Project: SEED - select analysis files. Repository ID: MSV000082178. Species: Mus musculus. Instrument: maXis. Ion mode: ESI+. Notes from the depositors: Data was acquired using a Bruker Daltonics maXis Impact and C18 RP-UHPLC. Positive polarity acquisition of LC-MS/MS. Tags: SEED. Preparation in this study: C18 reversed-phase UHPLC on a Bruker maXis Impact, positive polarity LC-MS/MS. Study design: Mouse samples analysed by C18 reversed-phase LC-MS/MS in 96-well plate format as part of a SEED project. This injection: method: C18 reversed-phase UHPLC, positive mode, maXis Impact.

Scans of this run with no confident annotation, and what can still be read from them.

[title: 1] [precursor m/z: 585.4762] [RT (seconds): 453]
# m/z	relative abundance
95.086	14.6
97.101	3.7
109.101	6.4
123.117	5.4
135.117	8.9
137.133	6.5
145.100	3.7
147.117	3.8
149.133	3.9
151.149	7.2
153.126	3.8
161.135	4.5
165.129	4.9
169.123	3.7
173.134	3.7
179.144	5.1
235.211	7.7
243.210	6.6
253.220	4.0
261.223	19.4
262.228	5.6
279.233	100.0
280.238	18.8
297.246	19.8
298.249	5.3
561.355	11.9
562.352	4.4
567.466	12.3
Neutral losses: H2O to 567.466. Small ions: 135.117 C10H15+, 123.117 C9H15+, 109.101 C8H13+, 95.086 C7H11+. No confident formula. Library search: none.

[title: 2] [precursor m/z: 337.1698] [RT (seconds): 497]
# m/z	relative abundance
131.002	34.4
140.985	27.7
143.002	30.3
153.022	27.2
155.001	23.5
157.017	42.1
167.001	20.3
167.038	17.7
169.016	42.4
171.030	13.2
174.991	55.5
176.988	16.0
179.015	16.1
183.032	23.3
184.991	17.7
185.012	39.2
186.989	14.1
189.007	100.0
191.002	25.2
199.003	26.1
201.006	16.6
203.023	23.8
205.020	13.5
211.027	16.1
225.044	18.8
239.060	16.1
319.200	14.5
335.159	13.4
Reads as metal adduct ion.

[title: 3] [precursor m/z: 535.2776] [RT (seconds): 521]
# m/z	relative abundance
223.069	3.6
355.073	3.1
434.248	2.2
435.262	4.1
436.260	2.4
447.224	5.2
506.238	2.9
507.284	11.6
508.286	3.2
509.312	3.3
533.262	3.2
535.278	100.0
Neutral losses: CO to 507.284. Formula candidates: C24H44N2O9P+ 0.22. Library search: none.

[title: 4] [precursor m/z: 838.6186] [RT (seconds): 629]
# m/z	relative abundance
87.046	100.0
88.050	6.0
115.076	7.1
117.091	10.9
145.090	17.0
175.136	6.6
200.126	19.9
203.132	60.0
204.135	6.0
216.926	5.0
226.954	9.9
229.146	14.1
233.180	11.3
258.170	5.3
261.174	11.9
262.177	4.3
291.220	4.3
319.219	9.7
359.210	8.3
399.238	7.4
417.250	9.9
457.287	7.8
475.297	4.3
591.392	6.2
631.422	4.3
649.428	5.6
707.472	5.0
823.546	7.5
Small ions: 117.091 C6H13O2+, 115.076 C6H11O2+. No confident formula. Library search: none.

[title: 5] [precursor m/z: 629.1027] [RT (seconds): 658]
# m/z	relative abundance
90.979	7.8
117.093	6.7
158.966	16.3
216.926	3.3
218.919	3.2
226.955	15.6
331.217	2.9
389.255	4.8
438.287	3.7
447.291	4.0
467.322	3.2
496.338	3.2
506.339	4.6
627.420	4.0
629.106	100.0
Reads as inorganic or metal-containing ion.

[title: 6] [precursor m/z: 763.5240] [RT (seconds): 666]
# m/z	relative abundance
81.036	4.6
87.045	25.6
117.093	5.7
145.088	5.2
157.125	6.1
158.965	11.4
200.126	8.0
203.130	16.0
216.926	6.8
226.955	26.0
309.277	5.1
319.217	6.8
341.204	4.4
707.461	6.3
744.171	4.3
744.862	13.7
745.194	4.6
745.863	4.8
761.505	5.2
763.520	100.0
Neutral losses: C4H8 to 707.461. Small ions: 87.045 C4H7O2+. No confident formula. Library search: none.

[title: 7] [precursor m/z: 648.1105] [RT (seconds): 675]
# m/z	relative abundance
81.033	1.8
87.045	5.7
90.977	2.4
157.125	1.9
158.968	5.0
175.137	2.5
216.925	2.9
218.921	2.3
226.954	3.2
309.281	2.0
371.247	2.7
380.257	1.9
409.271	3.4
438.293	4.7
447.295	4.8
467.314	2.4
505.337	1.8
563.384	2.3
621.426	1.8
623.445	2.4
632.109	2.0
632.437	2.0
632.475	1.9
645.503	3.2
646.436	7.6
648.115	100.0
Reads as inorganic or metal-containing ion. This scan alone may not settle the call.

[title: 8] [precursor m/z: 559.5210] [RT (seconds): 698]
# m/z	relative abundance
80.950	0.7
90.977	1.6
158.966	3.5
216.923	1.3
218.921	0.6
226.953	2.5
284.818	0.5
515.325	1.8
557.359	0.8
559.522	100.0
Reads as inorganic or metal-containing ion.

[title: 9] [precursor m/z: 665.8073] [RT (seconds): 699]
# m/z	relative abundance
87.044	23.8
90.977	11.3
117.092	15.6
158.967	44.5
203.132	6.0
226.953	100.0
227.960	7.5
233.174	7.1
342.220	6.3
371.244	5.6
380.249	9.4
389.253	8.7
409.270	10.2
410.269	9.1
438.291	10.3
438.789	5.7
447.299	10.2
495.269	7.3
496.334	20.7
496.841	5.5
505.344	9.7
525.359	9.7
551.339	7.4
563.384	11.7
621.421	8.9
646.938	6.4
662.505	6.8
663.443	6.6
Reads as inorganic or metal-containing ion. This scan alone may not settle the call.

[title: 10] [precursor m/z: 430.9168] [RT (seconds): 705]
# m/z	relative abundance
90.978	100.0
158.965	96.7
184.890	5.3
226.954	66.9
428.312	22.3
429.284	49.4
Likely salt cluster ion: C6H6O12Na7+.

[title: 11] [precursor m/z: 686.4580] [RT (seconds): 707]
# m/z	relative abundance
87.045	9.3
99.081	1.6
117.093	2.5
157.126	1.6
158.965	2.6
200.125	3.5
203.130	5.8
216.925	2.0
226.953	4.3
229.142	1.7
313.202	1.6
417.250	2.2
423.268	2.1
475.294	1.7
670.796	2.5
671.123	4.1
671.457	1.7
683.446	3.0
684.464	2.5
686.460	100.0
Small ions: 99.081 C6H11O+, 87.045 C4H7O2+. No confident formula. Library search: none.

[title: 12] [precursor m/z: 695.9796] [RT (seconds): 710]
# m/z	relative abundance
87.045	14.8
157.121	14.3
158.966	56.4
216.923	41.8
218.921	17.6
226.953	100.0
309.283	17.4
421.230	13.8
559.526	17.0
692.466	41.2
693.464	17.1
Reads as inorganic or metal-containing ion.

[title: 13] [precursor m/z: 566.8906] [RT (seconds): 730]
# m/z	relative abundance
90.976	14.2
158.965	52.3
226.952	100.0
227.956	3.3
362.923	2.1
Reads as inorganic or metal-containing ion.

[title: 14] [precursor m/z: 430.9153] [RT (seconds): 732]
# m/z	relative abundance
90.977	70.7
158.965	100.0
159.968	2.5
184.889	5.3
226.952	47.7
Likely salt cluster ion: C6H6O12Na7+.

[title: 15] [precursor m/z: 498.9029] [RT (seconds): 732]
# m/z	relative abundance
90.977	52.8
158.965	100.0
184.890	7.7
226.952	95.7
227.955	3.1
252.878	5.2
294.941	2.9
Likely salt cluster ion: C7H3O10F6Na6+.

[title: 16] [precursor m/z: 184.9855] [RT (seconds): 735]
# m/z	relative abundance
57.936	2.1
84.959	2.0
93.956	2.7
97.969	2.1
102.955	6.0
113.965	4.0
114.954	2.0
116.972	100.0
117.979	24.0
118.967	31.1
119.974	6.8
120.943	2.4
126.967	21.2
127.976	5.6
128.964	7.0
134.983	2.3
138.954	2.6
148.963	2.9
Reads as inorganic or metal-containing ion.

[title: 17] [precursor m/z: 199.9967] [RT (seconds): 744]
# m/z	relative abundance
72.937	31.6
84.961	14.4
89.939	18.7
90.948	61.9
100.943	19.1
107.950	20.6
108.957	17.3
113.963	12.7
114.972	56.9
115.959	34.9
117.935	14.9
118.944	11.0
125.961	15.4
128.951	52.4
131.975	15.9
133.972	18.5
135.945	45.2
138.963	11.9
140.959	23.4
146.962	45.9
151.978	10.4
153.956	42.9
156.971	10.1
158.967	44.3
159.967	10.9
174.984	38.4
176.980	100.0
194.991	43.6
Reads as inorganic or metal-containing ion.

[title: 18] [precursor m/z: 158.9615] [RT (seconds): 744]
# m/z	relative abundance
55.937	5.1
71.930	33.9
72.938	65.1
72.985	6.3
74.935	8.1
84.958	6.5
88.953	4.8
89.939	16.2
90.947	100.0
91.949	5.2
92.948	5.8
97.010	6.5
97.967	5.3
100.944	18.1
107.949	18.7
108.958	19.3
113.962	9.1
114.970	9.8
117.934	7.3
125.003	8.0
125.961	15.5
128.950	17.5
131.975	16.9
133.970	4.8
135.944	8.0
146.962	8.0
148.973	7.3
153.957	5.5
Reads as inorganic or metal-containing ion.

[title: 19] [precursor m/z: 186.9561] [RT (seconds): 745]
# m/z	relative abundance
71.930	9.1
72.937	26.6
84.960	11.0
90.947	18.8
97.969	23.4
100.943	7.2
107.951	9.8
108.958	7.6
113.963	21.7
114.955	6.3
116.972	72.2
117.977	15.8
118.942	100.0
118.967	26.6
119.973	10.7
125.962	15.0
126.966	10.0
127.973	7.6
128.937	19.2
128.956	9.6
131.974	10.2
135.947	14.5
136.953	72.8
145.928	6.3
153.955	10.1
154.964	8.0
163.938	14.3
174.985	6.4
Reads as inorganic or metal-containing ion.

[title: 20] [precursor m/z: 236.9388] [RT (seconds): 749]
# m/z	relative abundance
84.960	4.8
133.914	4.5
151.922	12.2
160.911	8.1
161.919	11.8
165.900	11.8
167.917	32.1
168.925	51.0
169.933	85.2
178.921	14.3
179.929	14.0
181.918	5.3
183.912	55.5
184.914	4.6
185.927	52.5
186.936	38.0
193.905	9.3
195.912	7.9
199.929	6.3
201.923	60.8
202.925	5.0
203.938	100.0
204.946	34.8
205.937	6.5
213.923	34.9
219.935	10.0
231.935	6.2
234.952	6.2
Reads as inorganic or metal-containing ion.
